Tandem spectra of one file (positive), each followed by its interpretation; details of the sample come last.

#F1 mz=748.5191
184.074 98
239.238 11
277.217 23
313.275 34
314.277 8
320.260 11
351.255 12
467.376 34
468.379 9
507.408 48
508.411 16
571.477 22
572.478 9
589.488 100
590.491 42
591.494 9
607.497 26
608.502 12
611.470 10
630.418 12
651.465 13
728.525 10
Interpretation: Best ion formula, uncertain: C39H75NO10P+. Confidence 0.51. Retention time: 9.0 min.
Peak formulas, by exact mass: 239.238: C16H31O+ | 277.217: C18H29O2+ | 313.275: C19H37O3+ | 320.260: C20H34NO2+ | 467.376: C28H51O5+ | 507.408: C31H55O5+ | 571.477: C37H63O4+ | 607.497: C37H67O6+ | 651.465: C34H68O9P+

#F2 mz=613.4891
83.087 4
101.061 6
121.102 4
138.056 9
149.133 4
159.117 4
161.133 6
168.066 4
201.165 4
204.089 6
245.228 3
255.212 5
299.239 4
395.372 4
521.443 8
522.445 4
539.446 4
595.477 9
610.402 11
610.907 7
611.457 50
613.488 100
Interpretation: Best ion formula, uncertain: C39H65O5+. This scan alone may not settle the call. Retention time: 9.3 min.

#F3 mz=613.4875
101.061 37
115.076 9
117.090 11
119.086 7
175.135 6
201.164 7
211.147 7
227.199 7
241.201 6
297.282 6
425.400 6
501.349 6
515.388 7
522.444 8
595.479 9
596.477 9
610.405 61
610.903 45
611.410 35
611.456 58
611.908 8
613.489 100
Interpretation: Ion formula C39H65O5+; adduct and structure open. This scan alone may not settle the call. Some main peaks are unassigned, so the spectrum may be mixed. Retention time: 9.4 min.

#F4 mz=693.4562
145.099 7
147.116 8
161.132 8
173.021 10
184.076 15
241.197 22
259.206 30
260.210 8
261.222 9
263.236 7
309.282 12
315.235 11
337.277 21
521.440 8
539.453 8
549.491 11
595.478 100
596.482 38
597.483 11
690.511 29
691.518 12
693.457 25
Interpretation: Best ion formula, uncertain: C37H66NaO10+. This scan alone may not settle the call. Some main peaks are unassigned, so the spectrum may be mixed. Retention time: 9.4 min.

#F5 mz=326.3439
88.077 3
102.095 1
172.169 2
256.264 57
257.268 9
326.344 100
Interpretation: Ion C21H44NO+, likely [M+H]+ of C21H43NO; structure open. Likely class: Fatty Acyls. Confidence 1.00. Retention time: 9.5 min.
Peak formulas, by exact mass: 88.077: C4H10NO+ | 256.264: C16H34NO+ | 326.344: precursor
Possible structures for C21H43NO [M+H]+ (probability): 0.16 amylamine-C16:0, CCCCCCCCCCCCCCCC(=O)NCCCCC | 0.10 N-(3-methylbutyl)hexadecanamide, CCCCCCCCCCCCCCCC(=O)NCCC(C)C | 0.06 CCCCCCCCCCCCCCCC(=O)NCC(C)CC (in silico) | 0.68 other

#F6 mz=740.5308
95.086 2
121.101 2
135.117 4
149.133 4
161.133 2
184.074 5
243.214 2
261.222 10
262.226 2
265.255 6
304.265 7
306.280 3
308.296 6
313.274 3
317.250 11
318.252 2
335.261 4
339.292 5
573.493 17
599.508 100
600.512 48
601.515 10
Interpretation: Ion formula C41H75NO8P+; adduct and structure open. Retention time: 9.6 min.

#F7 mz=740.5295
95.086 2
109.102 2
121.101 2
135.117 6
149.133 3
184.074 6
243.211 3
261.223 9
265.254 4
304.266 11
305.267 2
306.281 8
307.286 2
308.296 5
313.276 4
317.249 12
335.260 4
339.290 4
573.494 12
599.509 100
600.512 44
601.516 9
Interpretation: Ion formula C41H75NO8P+; adduct and structure open. Retention time: 9.6 min.

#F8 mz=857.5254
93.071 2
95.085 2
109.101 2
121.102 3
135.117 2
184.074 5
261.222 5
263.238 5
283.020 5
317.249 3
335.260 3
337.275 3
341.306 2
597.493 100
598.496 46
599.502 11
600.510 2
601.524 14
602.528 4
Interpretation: Likely the lipid PI 34:2 (C43H79O13P, [M+Na]+). This scan alone may not settle the call. Confidence 0.78. Retention time: 9.6 min.
Peak formulas, by exact mass: 261.222: C18H29O+ | 263.238: C18H31O+

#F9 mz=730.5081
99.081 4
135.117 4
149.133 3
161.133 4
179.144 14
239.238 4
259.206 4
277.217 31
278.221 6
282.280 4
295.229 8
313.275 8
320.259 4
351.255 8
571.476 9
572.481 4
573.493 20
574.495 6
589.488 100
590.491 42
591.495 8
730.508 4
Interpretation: Ion formula C39H73NO9P+; adduct and structure open. Likely class: Glycerophospholipids. Confidence 0.92. Retention time: 9.6 min.
Peak formulas, by exact mass: 135.117: C10H15+ | 179.144: C12H19O+ | 259.206: C18H27O+ | 277.217: C18H29O2+ | 313.275: C19H37O3+ | 320.259: C20H34NO2+ | 571.476: C37H63O4+ | 730.508: precursor

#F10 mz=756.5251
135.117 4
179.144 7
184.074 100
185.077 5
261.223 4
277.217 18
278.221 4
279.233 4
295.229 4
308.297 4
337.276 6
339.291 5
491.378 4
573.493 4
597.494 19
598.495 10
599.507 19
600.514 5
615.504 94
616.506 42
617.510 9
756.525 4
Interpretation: Ion formula C41H75NO9P+; adduct and structure open. Likely class: Glycerophospholipids. This scan alone may not settle the call. Confidence 0.95. Retention time: 9.7 min.
Peak formulas, by exact mass: 135.117: C10H15+ | 179.144: C12H19O+ | 277.217: C18H29O2+ | 279.233: C18H31O2+ | 598.495: C35H69NO4P+ | 599.507: C39H67O4+

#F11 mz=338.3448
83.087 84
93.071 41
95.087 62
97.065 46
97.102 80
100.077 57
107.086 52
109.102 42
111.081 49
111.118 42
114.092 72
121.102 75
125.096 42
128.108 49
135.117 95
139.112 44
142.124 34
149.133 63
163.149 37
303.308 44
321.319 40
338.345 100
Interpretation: A weak lead: FA 22:1 amide, C22H43NO, [M+H]+. Confidence 0.50. Retention time: 9.7 min.
Peak formulas, by exact mass: 83.087: C6H11+ | 93.071: C7H9+ | 95.087: C7H11+ | 97.065: C6H9O+ | 97.102: C7H13+ | 100.077: C5H10NO+ | 107.086: C8H11+ | 109.102: C8H13+ | 111.081: C7H11O+ | 111.118: C8H15+ | 114.092: C6H12NO+ | 121.102: C9H13+ | 125.096: C8H13O+ | 128.108: C7H14NO+ | 135.117: C10H15+ | 139.112: C9H15O+ | 142.124: C8H16NO+ | 149.133: C11H17+ | 163.149: C12H19+ | 338.345: precursor

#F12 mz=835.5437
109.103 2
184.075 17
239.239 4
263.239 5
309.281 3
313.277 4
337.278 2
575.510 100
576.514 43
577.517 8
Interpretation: Ion C43H80O13P+, likely [M+H]+ of C43H79O13P; structure open. Likely class: Glycerophospholipids. Confidence 0.90. Retention time: 10.0 min.
Peak formulas, by exact mass: 263.239: C18H31O+

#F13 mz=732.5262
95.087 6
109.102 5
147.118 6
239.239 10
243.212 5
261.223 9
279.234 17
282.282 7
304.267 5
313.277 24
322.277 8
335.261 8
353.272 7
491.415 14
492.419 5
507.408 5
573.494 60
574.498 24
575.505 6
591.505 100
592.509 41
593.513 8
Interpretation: Ion formula C39H75NO9P+; adduct and structure open. Likely class: Glycerophospholipids. Confidence 0.97. Retention time: 10.0 min.
Peak formulas, by exact mass: 95.087: C7H11+ | 109.102: C8H13+ | 147.118: C11H15+ | 239.239: C16H31O+ | 243.212: C18H27+ | 261.223: C18H29O+ | 279.234: C18H31O2+ | 507.408: C31H55O5+ | 575.505: C37H67O4+

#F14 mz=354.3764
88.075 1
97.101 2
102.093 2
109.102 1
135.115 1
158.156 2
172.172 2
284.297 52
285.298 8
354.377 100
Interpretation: Best ion formula, uncertain: C23H48NO+. This scan alone may not settle the call. Confidence 0.76. Retention time: 10.1 min.
Peak formulas, by exact mass: 284.297: C18H38NO+
Possible structures for C23H47NO [M+H]+ (probability): 0.15 amylamine-C18:0, CCCCCCCCCCCCCCCCCC(=O)NCCCCC | 0.04 N-(3-methylbutyl)octadecanamide, CCCCCCCCCCCCCCCCCC(=O)NCCC(C)C | 0.03 N-pentan-3-yloctadecanamide, CCCCCCCCCCCCCCCCCC(=O)NC(CC)CC | 0.78 other

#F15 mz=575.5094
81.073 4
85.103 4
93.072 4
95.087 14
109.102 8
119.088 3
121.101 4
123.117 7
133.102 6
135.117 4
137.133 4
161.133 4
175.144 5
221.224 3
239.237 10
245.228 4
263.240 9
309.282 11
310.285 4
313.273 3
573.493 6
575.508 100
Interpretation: Ion C37H67O4+, likely [M+H-H2O]+ of C37H68O5; structure open. Likely class: Glycerolipids. Confidence 0.89. Retention time: 10.1 min.
Peak formulas, by exact mass: 85.103: C6H13+ | 95.087: C7H11+ | 109.102: C8H13+ | 121.101: C9H13+ | 123.117: C9H15+ | 133.102: C10H13+ | 135.117: C10H15+ | 137.133: C10H17+ | 161.133: C12H17+ | 221.224: C16H29+ | 239.237: C16H31O+ | 245.228: C18H29+ | 313.273: C19H37O3+ | 575.508: precursor

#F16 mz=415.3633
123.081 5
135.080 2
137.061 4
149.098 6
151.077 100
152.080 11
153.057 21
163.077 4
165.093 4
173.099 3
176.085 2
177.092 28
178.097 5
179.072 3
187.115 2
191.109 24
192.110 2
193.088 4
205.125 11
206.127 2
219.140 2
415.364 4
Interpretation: Best ion formula, uncertain: C28H47O2+. Confidence 0.60. Retention time: 10.4 min.
Peak formulas, by exact mass: 123.081: C8H11O+ | 137.061: C8H9O2+ | 151.077: C9H11O2+ | 177.092: C11H13O2+
Possible structures for C28H46O2 [M+H]+ (probability): 0.19 CC(C)=CCCC(C)CCCC(C)CCCC1(C)CCc2c(C)c(O)cc(C)c2O1 | 0.18 CC(C)=CCCC(C)CCCC(C)CCCC1(C)CCc2cc(O)c(C)c(C)c2O1 | 0.63 other

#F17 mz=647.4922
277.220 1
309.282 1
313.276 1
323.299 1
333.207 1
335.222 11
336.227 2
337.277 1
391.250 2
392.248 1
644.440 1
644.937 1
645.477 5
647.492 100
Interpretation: Best ion formula, uncertain: C37H68NaO7+. This scan alone may not settle the call. Confidence 0.72. Retention time: 10.5 min.
Peak formulas, by exact mass: 313.276: C19H37O3+ | 333.207: C20H29O4+ | 337.277: C21H37O3+

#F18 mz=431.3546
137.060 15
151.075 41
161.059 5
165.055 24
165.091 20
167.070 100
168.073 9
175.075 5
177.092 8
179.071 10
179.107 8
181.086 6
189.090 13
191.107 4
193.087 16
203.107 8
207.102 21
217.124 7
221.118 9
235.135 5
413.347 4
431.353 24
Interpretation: Ion C28H47O3+, likely [M+H]+ of C28H46O3; structure open. Confidence 0.72. Retention time: 10.6 min.
Peak formulas, by exact mass: 137.060: C8H9O2+ | 151.075: C9H11O2+ | 161.059: C10H9O2+ | 165.055: C9H9O3+ | 165.091: C10H13O2+ | 167.070: C9H11O3+ | 175.075: C11H11O2+ | 177.092: C11H13O2+ | 179.071: C10H11O3+ | 179.107: C11H15O2+ | 181.086: C10H13O3+ | 189.090: C12H13O2+ | 191.107: C12H15O2+ | 193.087: C11H13O3+ | 203.107: C13H15O2+ | 207.102: C12H15O3+ | 217.124: C14H17O2+ | 221.118: C13H17O3+ | 235.135: C14H19O3+ | 431.353: precursor
Possible structures for C28H46O3 [M+H]+ (probability): 0.11 CC1=C(C)C2=C(CCC(C)(CCCC(C)CCCC(C)CCCC(C)C)O2)C(=O)C1=O | 0.06 CC(=CCC1=C(O)C(C)=C(C)C(=O)C1=O)CCCC(C)CCCC(C)CCCC(C)C | 0.05 Cc1c(O)cc2c(c1C)OC(C)(CCCC(C)CCCC(C)CCCC(C)C)CC2=O | 0.03 Cc1c(O)cc2c(c1C=O)OC(C)(CCCC(C)CCCC(C)CCCC(C)C)CC2 | 0.75 other

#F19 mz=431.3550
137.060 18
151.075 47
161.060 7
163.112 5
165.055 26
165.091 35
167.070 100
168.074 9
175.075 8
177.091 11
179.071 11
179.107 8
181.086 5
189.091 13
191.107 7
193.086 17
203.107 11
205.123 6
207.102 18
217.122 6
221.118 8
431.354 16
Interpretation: Best ion formula, uncertain: C28H47O3+. This scan alone may not settle the call. Confidence 0.68. Retention time: 10.7 min.
Peak formulas, by exact mass: 137.060: C8H9O2+ | 151.075: C9H11O2+ | 161.060: C10H9O2+ | 163.112: C11H15O+ | 165.055: C9H9O3+ | 165.091: C10H13O2+ | 167.070: C9H11O3+ | 175.075: C11H11O2+ | 177.091: C11H13O2+ | 179.071: C10H11O3+ | 179.107: C11H15O2+ | 181.086: C10H13O3+ | 189.091: C12H13O2+ | 191.107: C12H15O2+ | 193.086: C11H13O3+ | 203.107: C13H15O2+ | 205.123: C13H17O2+ | 207.102: C12H15O3+ | 217.122: C14H17O2+ | 221.118: C13H17O3+ | 431.354: precursor
Possible structures for C28H46O3 [M+H]+ (probability): 0.07 CC1=C(C)C2=C(CCC(C)(CCCC(C)CCCC(C)CCCC(C)C)O2)C(=O)C1=O | 0.04 CC(=CCC1=C(O)C(C)=C(C)C(=O)C1=O)CCCC(C)CCCC(C)CCCC(C)C | 0.03 Cc1c(O)cc2c(c1C)OC(C)(CCCC(C)CCCC(C)CCCC(C)C)CC2=O | 0.86 other

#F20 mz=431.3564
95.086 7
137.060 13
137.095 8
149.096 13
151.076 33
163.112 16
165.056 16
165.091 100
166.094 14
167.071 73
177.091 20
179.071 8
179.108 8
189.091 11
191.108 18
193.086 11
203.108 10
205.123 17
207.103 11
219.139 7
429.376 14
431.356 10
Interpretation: Best ion formula, uncertain: C28H47O3+. This scan alone may not settle the call. Confidence 0.62. Retention time: 10.7 min.
Peak formulas, by exact mass: 95.086: C7H11+ | 137.060: C8H9O2+ | 137.095: C9H13O+ | 149.096: C10H13O+ | 151.076: C9H11O2+ | 163.112: C11H15O+ | 165.056: C9H9O3+ | 165.091: C10H13O2+ | 167.071: C9H11O3+ | 177.091: C11H13O2+ | 179.071: C10H11O3+ | 179.108: C11H15O2+ | 189.091: C12H13O2+ | 191.108: C12H15O2+ | 193.086: C11H13O3+ | 203.108: C13H15O2+ | 205.123: C13H17O2+ | 207.103: C12H15O3+ | 219.139: C14H19O2+ | 431.356: precursor
Possible structures for C28H46O3 [M+H]+ (probability): 0.06 CC1=C(C)C2=C(CCC(C)(CCCC(C)CCCC(C)CCCC(C)C)O2)C(=O)C1=O | 0.03 CC(=CCC1=C(O)C(C)=C(C)C(=O)C1=O)CCCC(C)CCCC(C)CCCC(C)C | 0.03 Cc1c(O)cc2c(c1C)OC(C)(CCCC(C)CCCC(C)CCCC(C)C)CC2=O | 0.88 other

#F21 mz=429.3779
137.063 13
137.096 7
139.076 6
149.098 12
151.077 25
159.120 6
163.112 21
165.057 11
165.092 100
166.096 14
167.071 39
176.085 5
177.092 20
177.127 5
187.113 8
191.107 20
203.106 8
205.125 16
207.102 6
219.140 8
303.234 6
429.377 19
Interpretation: Best ion formula, uncertain: C29H49O2+. Confidence 0.58. Retention time: 10.7 min.
Peak formulas, by exact mass: 137.096: C9H13O+ | 139.076: C8H11O2+ | 149.098: C10H13O+ | 151.077: C9H11O2+ | 163.112: C11H15O+ | 165.092: C10H13O2+ | 177.092: C11H13O2+ | 177.127: C12H17O+ | 187.113: C13H15O+ | 191.107: C12H15O2+ | 203.106: C13H15O2+ | 219.140: C14H19O2+ | 303.234: C20H31O2+
Possible structures (probability): 0.30 Cc1c(C)c2c(c(C)c1O)C=CC(C)(CCCC(C)CCCC(C)CCCC(C)C)O2 as [M+H]+ | 0.07 Tocopherylquinone, CC1=C(C)C(=O)C(CCC(C)(O)CCCC(C)CCCC(C)CCCC(C)C)=C(C)C1=O as [M+H-H2O]+ | 0.63 other

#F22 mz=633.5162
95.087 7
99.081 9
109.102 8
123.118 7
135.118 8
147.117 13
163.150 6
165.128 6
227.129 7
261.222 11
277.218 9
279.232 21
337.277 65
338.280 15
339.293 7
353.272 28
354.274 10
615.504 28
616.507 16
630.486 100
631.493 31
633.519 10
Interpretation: Ion formula C39H69O6+; adduct and structure open. Retention time: 10.8 min.

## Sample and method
Source given for the study: food metagenome
Instrument: maXis
Food category: food_source_complex
Setting: solid material, frozen
Material: PowerBar
Extract: ethanol-water (19:1)
Method: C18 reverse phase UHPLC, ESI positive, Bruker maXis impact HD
Project: GFOP - Food - Beverage - Data set 1
Repository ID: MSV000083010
